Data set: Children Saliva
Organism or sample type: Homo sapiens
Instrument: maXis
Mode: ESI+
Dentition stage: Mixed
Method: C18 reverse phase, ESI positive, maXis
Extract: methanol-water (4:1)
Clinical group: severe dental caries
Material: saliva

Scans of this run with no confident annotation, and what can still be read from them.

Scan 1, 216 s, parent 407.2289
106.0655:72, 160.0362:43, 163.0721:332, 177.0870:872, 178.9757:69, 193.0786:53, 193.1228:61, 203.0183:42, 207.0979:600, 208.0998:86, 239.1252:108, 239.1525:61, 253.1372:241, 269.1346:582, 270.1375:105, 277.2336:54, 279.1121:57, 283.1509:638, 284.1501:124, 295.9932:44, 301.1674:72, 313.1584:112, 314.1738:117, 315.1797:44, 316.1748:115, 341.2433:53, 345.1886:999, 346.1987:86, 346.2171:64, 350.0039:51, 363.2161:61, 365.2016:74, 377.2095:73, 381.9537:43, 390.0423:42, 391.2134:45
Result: Tentative composition C15H31N6O7+. Estimated probability 0.63.
Chance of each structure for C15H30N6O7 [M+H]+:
- COCOCN(COC)c1nc(N(CO)COC)nc(N(COC)COC)n1 (0.26)
- other (0.74)
Annotated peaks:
- 365.2016 = C14H29N4O7+ (CH2N2 lost)
- 345.1886 = C13H25N6O5+ (C2H6O2 lost)
- 316.1748 = C13H24N4O5+•
- 283.1509 = C10H23N2O7+
- 277.2336 = C11H29N6O2+
- 269.1346 = C9H21N2O7+
- 239.1252 = C8H19N2O6+
- 203.0183 = C7H7O7+
- 106.0655 = C7H8N+

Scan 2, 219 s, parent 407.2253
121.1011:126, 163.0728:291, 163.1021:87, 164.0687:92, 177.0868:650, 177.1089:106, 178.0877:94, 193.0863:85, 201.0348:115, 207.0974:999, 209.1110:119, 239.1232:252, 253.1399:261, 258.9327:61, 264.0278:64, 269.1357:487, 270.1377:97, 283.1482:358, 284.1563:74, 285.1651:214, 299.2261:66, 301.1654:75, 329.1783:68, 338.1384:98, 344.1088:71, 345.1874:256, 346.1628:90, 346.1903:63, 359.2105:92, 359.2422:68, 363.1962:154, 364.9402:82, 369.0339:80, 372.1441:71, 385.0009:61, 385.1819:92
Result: C15H31N6O7+; most likely C15H30N6O7 as [M+H]+. No structure assigned. Estimated probability 0.71.
Chance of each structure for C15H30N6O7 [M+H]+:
- COCOCN(COC)c1nc(N(CO)COC)nc(N(COC)COC)n1 (0.49)
- other (0.51)
Annotated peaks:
- 363.1962 = C13H27N6O6+ (C2H4O lost)
- 346.1628 = C14H24N3O7+ (CH7N3 lost)
- 345.1874 = C13H25N6O5+ (C2H6O2 lost)
- 329.1783 = C9H25N6O7+ (C6H6 lost)
- 284.1563 = C8H22N5O6+
- 269.1357 = C9H21N2O7+
- 253.1399 = C9H21N2O6+
- 239.1232 = C8H19N2O6+
- 193.0863 = C11H13O3+
- 177.0868 = C6H13N2O4+
- 163.0728 = C6H7N6+
- 121.1011 = C9H13+

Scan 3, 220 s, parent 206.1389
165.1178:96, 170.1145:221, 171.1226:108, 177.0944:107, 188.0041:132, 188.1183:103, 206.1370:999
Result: Tentative composition C9H20NO4+.

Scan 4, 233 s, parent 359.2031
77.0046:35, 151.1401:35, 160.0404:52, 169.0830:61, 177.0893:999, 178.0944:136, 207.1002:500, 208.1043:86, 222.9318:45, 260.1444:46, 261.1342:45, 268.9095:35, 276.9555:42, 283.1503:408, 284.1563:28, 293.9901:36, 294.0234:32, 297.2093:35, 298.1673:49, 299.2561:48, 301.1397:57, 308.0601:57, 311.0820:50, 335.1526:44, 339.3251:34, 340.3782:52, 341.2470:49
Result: Ion formula C14H27N6O5+; adduct and structure open. Estimated probability 0.97.
Chance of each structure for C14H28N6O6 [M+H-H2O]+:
- COCN(CO)c1nc(N(COC)COC)nc(N(COC)COC)n1 (0.30)
- other (0.70)
Annotated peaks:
- 283.1503 = C11H19N6O3+ (C3H8O2 lost)
- 261.1342 = C13H17N4O2+ (CH10N2O3 lost)

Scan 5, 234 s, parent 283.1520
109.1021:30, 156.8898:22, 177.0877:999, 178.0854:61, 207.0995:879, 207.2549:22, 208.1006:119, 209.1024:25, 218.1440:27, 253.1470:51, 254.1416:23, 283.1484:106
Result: Tentative composition C11H19N6O3+. Possibly formed in the source. Estimated probability 0.86.
Annotated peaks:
- 283.1484 = C11H19N6O3+ (precursor)
- 207.0995 = C8H11N6O+ (C3H8O2 lost)
- 177.0877 = C7H9N6+

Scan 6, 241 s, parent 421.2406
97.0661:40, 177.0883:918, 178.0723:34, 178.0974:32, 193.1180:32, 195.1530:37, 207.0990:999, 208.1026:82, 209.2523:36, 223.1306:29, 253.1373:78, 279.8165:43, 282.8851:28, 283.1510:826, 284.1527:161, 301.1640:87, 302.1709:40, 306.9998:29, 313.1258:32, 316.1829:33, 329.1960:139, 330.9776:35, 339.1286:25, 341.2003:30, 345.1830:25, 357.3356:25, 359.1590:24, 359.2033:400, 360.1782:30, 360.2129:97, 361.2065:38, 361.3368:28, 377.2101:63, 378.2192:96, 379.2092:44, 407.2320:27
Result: [M+H]+ of C16H32N6O7, probably COCOCN(COC)c1nc(N(COC)COC)nc(N(COC)COC)n1. Estimated probability 0.74.
Chance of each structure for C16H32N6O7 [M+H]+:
- COCOCN(COC)c1nc(N(COC)COC)nc(N(COC)COC)n1 (0.74)
- other (0.26)
Annotated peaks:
- 359.2033 = C14H27N6O5+ (*CN(COC)c1nc(N(COC)COC)nc(N(COC)COC)n1)
- 329.1960 = C15H27N3O5+•
- 302.1709 = C13H24N3O5+
- 283.1510 = C10H23N2O7+
- 207.0990 = C8H11N6O+
- 177.0883 = C7H9N6+

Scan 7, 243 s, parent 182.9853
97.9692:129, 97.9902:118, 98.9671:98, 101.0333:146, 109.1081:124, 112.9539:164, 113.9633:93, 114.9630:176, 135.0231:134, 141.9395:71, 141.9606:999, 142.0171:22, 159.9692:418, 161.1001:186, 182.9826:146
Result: Reads as inorganic or metal-containing ion. Estimated probability 0.80.

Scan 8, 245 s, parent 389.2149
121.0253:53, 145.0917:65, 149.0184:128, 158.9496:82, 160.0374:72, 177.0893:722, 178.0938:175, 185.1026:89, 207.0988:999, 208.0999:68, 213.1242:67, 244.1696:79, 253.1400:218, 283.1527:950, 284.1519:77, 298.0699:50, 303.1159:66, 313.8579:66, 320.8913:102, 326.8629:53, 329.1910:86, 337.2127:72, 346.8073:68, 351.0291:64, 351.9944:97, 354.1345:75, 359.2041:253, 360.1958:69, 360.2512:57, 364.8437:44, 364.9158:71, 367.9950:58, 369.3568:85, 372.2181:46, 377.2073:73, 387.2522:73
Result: C15H29N6O6+; most likely C15H28N6O6 as [M+H]+. No structure assigned. Estimated probability 0.72.
Chance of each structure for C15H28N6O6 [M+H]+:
- COCN(COC)c1nc(N(COC)COC)nc(N2COC(C)OC2)n1 (0.09)
- COCN(CC=O)c1nc(N(COC)COC)nc(N(COC)COC)n1 (0.06)
- other (0.85)
Annotated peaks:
- 359.2041 = C14H27N6O5+ (CH2O lost)
- 329.1910 = C13H25N6O4+ (C2H4O2 lost)
- 213.1242 = C10H17N2O3+
- 185.1026 = C7H13N4O2+
- 149.0184 = C3H5N2O5+

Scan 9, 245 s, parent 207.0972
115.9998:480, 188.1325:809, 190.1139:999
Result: Tentative composition C7H15N2O5+. Possibly formed in the source.

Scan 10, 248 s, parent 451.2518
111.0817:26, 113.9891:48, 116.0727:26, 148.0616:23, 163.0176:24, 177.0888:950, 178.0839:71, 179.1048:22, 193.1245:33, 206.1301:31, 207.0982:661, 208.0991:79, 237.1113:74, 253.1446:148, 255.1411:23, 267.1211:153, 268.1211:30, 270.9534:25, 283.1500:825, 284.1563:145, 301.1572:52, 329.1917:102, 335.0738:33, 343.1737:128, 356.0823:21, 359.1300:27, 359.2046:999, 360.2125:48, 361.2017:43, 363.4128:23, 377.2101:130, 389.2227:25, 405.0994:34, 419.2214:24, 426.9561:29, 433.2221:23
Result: Tentative composition C17H35N6O8+. Estimated probability 0.57.
Chance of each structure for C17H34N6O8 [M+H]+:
- COCOCN(COC)c1nc(N(COC)COC)nc(N(COC)COCOC)n1 (0.17)
- other (0.83)
Annotated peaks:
- 361.2017 = C10H29N6O8+ (C7H6 lost)
- 360.2125 = C16H30N3O6+ (CH5N3O2 lost)
- 359.2046 = C14H27N6O5+ (C3H8O3 lost)
- 343.1737 = C15H25N3O6+•
- 283.1500 = C10H23N2O7+
- 237.1113 = C13H17O4+
- 177.0888 = C7H9N6+

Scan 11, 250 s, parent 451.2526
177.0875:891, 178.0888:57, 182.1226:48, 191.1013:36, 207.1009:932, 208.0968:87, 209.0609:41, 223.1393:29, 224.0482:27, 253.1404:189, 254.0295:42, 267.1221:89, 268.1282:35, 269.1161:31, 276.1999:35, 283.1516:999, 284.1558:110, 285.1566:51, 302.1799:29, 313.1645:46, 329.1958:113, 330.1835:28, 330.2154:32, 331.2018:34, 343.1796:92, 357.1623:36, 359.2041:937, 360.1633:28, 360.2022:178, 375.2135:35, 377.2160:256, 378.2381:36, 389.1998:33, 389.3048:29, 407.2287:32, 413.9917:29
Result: Tentative composition C17H35N6O8+. Estimated probability 0.57.
Chance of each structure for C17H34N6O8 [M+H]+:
- COCOCN(COC)c1nc(N(COC)COC)nc(N(COC)COCOC)n1 (0.17)
- other (0.83)
Annotated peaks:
- 377.2160 = C14H29N6O6+ (C3H6O2 lost)
- 360.2022 = C15H28N4O6+•
- 359.2041 = C14H27N6O5+ (C3H8O3 lost)
- 343.1796 = C11H27N4O8+
- 329.1958 = C15H27N3O5+•
- 283.1516 = C10H23N2O7+
- 253.1404 = C9H21N2O6+
- 208.0968 = C11H14NO3+
- 207.1009 = C12H15O3+

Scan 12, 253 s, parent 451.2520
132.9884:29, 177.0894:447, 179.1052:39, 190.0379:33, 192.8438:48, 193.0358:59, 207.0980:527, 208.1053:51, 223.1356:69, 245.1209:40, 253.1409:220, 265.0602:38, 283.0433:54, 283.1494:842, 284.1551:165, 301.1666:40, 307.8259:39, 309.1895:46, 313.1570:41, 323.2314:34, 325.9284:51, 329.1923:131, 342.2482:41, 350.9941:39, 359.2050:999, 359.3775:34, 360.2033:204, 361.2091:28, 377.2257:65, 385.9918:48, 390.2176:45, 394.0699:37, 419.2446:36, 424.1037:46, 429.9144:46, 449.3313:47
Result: Tentative composition C17H35N6O8+. Estimated probability 0.57.
Chance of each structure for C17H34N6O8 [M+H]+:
- COCOCN(COC)c1nc(N(COC)COC)nc(N(COC)COCOC)n1 (0.16)
- other (0.84)
Annotated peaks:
- 342.2482 = C16H32N5O3+
- 301.1666 = C16H21N4O2+
- 283.1494 = C10H23N2O7+
- 253.1409 = C9H21N2O6+
- 193.0358 = C7H5N4O3+

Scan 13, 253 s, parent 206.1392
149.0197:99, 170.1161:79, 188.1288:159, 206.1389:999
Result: Ion formula C9H20NO4+; adduct and structure open. This scan alone may not settle the call.

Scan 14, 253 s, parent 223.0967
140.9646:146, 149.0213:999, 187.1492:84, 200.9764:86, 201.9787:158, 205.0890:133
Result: [M+H]+ of C12H14O4; best candidate, uncertain: Diethyl phthalate, CCOC(=O)c1ccccc1C(=O)OCC. Some main peaks are unassigned, so the spectrum may be mixed.

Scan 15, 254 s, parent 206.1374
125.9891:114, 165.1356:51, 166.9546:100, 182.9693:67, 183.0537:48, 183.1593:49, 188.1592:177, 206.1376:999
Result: Tentative composition C9H20NO4+. This scan alone may not settle the call.
